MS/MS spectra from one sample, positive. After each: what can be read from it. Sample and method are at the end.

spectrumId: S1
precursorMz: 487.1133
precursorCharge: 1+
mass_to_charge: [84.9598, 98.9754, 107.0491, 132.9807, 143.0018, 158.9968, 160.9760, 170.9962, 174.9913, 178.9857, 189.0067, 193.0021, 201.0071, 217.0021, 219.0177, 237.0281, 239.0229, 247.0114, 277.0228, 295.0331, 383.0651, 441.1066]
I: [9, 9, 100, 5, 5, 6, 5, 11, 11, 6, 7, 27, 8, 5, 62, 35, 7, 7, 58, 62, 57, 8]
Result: Fragments with one fitting formula: 107.0491 C7H7O+. Tentative formulas, best first: C18H23N4O10S+ (score 0.42, explains 94%). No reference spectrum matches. RT 1.6 min.

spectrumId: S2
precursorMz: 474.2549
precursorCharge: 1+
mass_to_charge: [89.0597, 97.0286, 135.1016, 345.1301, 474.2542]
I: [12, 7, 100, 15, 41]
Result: Ion formula probably C19H40NO12+. RT 1.1 min.
Peaks:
  474.2542: C19H40NO12+ precursor
  135.1016: C6H15O3+
  97.0286: C5H5O2+
  89.0597: C4H9O2+

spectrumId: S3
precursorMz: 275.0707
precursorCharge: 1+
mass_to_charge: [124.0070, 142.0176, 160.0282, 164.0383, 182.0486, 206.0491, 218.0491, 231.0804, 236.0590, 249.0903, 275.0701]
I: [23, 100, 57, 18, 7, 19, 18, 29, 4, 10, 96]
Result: Probably not a sample metabolite as such: calcium adduct ion, CaC12H15N2O3+. RT 1.3 min.

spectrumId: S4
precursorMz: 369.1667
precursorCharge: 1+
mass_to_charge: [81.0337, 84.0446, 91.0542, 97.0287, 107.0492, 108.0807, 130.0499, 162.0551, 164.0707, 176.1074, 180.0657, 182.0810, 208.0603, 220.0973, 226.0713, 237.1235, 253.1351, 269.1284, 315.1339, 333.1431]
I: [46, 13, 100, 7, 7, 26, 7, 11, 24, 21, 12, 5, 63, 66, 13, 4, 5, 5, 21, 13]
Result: Likely formula C17H24N2O7 ([M+H]+, ion C17H25N2O7+). RT 1.3 min.
Peaks:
  333.1431: C17H21N2O5+ (loss of 2 H2O)
  315.1339: C17H19N2O4+ (loss of 3 H2O)
  269.1284: C16H17N2O2+
  237.1235: C12H17N2O3+
  226.0713: C10H12NO5+
  220.0973: C12H14NO3+
  208.0603: C10H10NO4+
  182.0810: C9H12NO3+
  180.0657: C9H10NO3+
  176.1074: C11H14NO+
  164.0707: C9H10NO2+
  162.0551: C9H8NO2+
  130.0499: C5H8NO3+
  108.0807: C7H10N+
  107.0492: C7H7O+
  97.0287: C5H5O2+
  91.0542: C7H7+
  84.0446: C4H6NO+
  81.0337: C5H5O+

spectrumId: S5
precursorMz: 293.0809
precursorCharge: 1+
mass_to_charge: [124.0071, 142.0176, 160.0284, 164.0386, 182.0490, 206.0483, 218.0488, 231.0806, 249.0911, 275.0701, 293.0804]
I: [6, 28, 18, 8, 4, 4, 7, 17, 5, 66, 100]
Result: Probably not a sample metabolite as such: calcium adduct ion, CaC12H17N2O4+. RT 1.2 min.

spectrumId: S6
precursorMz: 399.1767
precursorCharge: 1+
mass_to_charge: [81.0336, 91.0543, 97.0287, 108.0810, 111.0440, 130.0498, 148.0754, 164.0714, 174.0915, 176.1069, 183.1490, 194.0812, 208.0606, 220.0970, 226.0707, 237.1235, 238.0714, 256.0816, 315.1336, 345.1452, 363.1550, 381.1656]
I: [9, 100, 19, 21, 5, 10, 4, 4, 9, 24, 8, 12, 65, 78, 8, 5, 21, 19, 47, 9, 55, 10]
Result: Likely metal adduct ion. RT 1.1 min.

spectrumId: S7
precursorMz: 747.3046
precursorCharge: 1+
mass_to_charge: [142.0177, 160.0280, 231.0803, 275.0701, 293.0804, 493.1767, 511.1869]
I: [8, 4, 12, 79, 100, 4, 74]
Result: Tentative formulas, best first: C27H56O21P+ (score 0.19, explains 88%). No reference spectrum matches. RT 1.2 min.

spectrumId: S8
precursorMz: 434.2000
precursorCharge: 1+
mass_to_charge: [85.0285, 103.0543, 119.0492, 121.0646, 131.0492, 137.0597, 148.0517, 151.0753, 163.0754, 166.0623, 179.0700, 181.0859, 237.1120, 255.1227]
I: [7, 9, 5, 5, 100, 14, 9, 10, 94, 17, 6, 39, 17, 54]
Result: Tentatively COc1cc(C=CCO)ccc1OC(CO)COC1OC(CO)C(O)C(O)C1O or a related isomer (C19H28O10, [M+NH4]+). RT 1.8 min.
Peaks:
  255.1227: C13H19O5+
  237.1120: C13H17O4+
  181.0859: C10H13O3+
  179.0700: C10H11O3+
  166.0623: C9H10O3+•
  163.0754: C10H11O2+
  151.0753: C9H11O2+
  137.0597: C8H9O2+
  131.0492: C9H7O+
  121.0646: C8H9O+
  119.0492: C8H7O+
  103.0543: C8H7+
  85.0285: C4H5O2+
Structure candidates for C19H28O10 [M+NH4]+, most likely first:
  COc1cc(C=CCO)ccc1OC(CO)COC1OC(CO)C(O)C(O)C1O: 0.28
  COc1cc(C=CCOC(CO)COC2OC(CO)C(O)C(O)C2O)ccc1O: 0.13
  not listed: 0.59

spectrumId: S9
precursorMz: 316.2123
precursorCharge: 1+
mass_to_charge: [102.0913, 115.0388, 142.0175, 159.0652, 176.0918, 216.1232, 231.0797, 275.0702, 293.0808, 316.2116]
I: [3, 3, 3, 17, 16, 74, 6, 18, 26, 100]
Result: [M+H]+ of C16H29NO5; best candidate, uncertain: COC(=O)CCC(=O)OCCN1C(C)(C)CC(O)CC1(C)C. RT 1.4 min.
Peaks:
  316.2116: C16H30NO5+ precursor
  216.1232: C10H18NO4+
  176.0918: C7H14NO4+
  159.0652: C7H11O4+
  115.0388: C5H7O3+
  102.0913: C5H12NO+
Structure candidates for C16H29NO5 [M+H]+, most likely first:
  COC(=O)CCC(=O)OCCN1C(C)(C)CC(O)CC1(C)C: 0.62
  C=C(CC(=O)OC)OOCCN1C(C)(C)CC(O)CC1(C)C: 0.06
  COC(=O)CCC(=O)OCCN1C(C)(C)CCC(O)C1(C)C: 0.03
  not listed: 0.29

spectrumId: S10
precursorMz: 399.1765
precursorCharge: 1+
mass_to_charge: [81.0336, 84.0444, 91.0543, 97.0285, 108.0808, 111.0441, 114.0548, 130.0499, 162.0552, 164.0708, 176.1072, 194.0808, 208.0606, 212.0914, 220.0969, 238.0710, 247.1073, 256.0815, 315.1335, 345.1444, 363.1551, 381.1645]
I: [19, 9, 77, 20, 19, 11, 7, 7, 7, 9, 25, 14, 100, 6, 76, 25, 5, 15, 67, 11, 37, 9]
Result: Likely metal adduct ion. RT 1.5 min.

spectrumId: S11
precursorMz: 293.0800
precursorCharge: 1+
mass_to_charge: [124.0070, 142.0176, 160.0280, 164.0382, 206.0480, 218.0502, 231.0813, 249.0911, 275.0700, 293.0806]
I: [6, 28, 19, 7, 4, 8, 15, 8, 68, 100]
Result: Probably not a sample metabolite as such: calcium adduct ion, CaC12H17N2O4+. RT 1.3 min.

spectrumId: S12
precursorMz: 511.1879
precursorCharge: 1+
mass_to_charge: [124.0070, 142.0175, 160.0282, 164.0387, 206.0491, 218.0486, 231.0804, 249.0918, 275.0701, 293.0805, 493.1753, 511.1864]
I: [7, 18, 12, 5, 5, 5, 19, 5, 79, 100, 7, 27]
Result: Tentative formulas, best first: C28H32O7P+ (score 0.84, explains 100%). Under C28H32O7P+: fragment formulas: 493.1753 C28H30O6P+, 293.0805 C18H13O4+, 275.0701 C18H11O3+, 249.0918 C17H13O2+, 231.0804 C17H11O+. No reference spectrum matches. RT 1.1 min.

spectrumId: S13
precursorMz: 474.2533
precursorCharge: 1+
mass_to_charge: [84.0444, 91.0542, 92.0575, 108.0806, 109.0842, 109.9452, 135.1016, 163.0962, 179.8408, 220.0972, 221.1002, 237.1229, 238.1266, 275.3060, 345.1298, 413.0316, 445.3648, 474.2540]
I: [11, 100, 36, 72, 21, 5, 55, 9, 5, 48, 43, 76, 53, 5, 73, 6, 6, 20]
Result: Fragments with one fitting formula: 135.1016 C6H15O3+, 108.0806 C7H10N+, 91.0542 C7H7+, 84.0444 C4H6NO+. Commonly read as 91.0542 (benzyl or tropylium), though other structures fit. Formula: undetermined. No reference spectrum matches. RT 1.3 min.

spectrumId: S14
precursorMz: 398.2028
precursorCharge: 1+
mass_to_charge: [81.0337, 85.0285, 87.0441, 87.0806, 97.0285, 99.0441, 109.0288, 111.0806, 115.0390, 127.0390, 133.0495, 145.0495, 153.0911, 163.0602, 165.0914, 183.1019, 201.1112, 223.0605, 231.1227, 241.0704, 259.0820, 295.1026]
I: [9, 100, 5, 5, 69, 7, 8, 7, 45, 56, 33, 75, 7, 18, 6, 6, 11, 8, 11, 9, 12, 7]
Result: Tentatively C=C(C)CCOC1OC(COC2OCC(O)C(O)C2O)C(O)C(O)C1O or a related isomer (C16H28O10, [M+NH4]+). RT 1.8 min.
Peaks:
  295.1026: C11H19O9+
  231.1227: C11H19O5+
  201.1112: C10H17O4+
  183.1019: C10H15O3+
  165.0914: C10H13O2+
  163.0602: C6H11O5+
  153.0911: C9H13O2+
  145.0495: C6H9O4+
  133.0495: C5H9O4+
  127.0390: C6H7O3+
  115.0390: C5H7O3+
  111.0806: C7H11O+
  109.0288: C6H5O2+
  99.0441: C5H7O2+
  97.0285: C5H5O2+
  87.0806: C5H11O+
  87.0441: C4H7O2+
  85.0285: C4H5O2+
  81.0337: C5H5O+
Structure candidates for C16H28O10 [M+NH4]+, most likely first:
  C=C(C)CCOC1OC(COC2OCC(O)C(O)C2O)C(O)C(O)C1O: 0.08
  C=C(C)CCOC1OC(COC2OC(CO)C(O)C2O)C(O)C(O)C1O: 0.05
  CCC=CCOC1OC(COC2OCC(O)C(O)C2O)C(O)C(O)C1O: 0.05
  not listed: 0.82

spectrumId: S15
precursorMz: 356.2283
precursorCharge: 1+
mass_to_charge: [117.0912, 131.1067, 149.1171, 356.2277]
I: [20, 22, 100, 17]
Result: Tentative formulas, best first: C15H34NO8+ (score 0.82, explains 92%). The first would be C15H30O8 as [M+NH4]+. Under C15H34NO8+: fragment formulas: 149.1171 C7H17O3+, 131.1067 C7H15O2+, 117.0912 C6H13O2+. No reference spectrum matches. RT 1.4 min.

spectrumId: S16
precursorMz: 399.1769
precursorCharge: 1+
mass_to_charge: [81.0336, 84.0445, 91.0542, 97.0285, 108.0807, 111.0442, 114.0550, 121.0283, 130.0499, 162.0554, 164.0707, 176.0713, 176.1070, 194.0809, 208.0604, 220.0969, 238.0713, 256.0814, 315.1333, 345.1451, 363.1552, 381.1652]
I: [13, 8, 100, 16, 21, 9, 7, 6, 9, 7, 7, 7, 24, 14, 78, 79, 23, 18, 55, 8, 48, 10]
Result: Likely metal adduct ion. RT 1.3 min.

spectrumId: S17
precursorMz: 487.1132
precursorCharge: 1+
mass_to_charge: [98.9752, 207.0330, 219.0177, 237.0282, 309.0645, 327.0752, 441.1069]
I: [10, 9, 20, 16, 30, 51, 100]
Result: Likely metal adduct ion. RT 1.8 min.

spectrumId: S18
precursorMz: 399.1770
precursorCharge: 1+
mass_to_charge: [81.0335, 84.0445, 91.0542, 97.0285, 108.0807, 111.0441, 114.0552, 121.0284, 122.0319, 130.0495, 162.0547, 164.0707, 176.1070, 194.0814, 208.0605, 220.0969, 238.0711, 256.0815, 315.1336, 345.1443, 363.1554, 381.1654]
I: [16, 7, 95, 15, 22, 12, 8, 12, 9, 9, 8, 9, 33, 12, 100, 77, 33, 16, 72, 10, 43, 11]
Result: Likely metal adduct ion. RT 1.4 min.

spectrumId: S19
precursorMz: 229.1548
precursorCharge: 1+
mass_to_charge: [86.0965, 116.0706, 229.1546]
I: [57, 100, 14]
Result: Tentatively H-Ile-Pro-OH, CCC(C)C(N)C(=O)N1CCCC1C(=O)O or a related isomer (C11H20N2O3, [M+H]+). Class: Carboxylic acids and derivatives. RT 1.0 min.
Peaks:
  229.1546: C11H21N2O3+ precursor
  116.0706: C5H10NO2+
  86.0965: C5H12N+
Structure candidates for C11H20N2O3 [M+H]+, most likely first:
  H-Ile-Pro-OH, CCC(C)C(N)C(=O)N1CCCC1C(=O)O: 0.43
  Leucylproline, CC(C)CC(N)C(=O)N1CCCC1C(=O)O: 0.24
  not listed: 0.33

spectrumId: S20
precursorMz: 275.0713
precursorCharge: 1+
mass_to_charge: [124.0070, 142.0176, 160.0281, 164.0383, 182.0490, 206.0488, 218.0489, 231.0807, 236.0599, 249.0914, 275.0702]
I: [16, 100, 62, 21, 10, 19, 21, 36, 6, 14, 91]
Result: Probably not a sample metabolite as such: calcium adduct ion, CaC12H15N2O3+. RT 1.1 min.

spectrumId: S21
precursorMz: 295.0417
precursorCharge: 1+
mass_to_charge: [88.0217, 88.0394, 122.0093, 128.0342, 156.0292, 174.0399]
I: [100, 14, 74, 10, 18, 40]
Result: Ion formula probably C9H15N2O5S2+. This ion alone may not settle the call. RT 1.8 min.
Peaks:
  156.0292: C6H6NO4+
  128.0342: C5H6NO3+
  88.0394: C3H6NO2+
  88.0217: C3H6NS+

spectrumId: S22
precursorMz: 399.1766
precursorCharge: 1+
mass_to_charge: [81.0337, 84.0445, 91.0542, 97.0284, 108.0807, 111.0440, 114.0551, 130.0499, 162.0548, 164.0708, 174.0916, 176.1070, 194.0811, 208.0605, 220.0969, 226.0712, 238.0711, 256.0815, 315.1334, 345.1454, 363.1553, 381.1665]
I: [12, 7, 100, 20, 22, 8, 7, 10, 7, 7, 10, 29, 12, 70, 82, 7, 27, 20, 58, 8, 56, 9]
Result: Likely metal adduct ion. RT 1.3 min.

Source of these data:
Species: Cucumis melo
Acquired on: Q Exactive
Study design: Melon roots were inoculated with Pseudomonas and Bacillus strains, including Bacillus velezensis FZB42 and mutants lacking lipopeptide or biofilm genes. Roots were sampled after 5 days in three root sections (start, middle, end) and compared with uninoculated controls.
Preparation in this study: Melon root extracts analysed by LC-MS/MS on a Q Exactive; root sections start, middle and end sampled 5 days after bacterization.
Time: 5 days
Treatment: Bacillus velezensis FZB42
Material: root, start section
Project: bacterized roots
Tags: Bacterized melon roots
MassIVE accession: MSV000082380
